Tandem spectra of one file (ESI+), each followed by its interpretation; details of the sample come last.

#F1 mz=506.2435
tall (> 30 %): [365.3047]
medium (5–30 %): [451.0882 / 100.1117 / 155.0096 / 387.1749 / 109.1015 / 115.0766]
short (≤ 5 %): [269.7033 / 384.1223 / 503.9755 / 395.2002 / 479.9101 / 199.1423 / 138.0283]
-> Small ions: 109.1015 C8H13+, 100.1117 C6H14N+. Formula: undetermined. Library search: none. RT 1195 s.

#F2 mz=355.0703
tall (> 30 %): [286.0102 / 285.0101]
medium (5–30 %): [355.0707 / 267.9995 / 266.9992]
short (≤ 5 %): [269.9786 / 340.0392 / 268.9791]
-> Likely siloxane background ion. A better scan would help confirm this. (p = 0.93). RT 1199 s.

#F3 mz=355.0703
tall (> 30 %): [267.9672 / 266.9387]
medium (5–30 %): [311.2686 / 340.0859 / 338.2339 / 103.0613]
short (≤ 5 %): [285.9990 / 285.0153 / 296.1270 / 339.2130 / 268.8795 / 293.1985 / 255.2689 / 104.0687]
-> Likely siloxane background ion. A better scan would help confirm this. (p = 0.93). RT 1200 s.

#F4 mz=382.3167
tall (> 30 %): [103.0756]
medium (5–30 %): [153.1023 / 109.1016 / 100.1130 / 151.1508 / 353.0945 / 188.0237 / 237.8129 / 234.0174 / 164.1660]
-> Small ions: 153.1023 C8H13N2O+, 109.1016 C8H13+, 103.0756 C5H11O2+. Formula: undetermined. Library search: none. RT 1210 s.

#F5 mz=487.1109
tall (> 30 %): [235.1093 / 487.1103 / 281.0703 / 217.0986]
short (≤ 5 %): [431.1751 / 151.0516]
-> Candidate ion formulas, none certain: C24H20N2NaO8+ (90% of fragment height). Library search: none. RT 1211 s.

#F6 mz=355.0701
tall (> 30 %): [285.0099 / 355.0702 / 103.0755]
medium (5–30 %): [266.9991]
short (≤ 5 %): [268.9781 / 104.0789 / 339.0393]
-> Likely siloxane background ion. (p = 0.95). RT 1215 s.

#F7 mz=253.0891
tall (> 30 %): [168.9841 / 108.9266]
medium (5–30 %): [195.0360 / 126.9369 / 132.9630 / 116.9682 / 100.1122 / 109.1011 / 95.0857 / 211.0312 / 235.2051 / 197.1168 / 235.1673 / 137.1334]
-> Small ions: 109.1011 C8H13+, 95.0857 C7H11+. Formula: undetermined. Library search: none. RT 1219 s.

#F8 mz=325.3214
tall (> 30 %): [325.3226 [precursor] / 123.1168 [C9H15+] / 109.1012 [C8H13+] / 95.0856 [C7H11+]]
medium (5–30 %): [97.1012 [C7H13+] / 121.1012 [C9H13+] / 184.8882 / 193.0833 / 123.0793 / 137.1350 / 169.0933 / 208.2655]
-> Tentative composition C20H41N2O+. (p = 0.59). RT 1226 s.
Structure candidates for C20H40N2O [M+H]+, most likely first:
[(Z)-nonadec-9-enyl]urea, CCCCCCCCCC=CCCCCCCCCNC(N)=O, p=7%
other, p=93%

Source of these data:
Source: Mus musculus
Instrument: LTQ Orbitrap Velos Pro
This injection: method: lipidomics LC-MS/MS positive mode, LTQ Orbitrap Velos Pro; treatment: mock inoculation (PBS); material: lung; time: 7 days
Data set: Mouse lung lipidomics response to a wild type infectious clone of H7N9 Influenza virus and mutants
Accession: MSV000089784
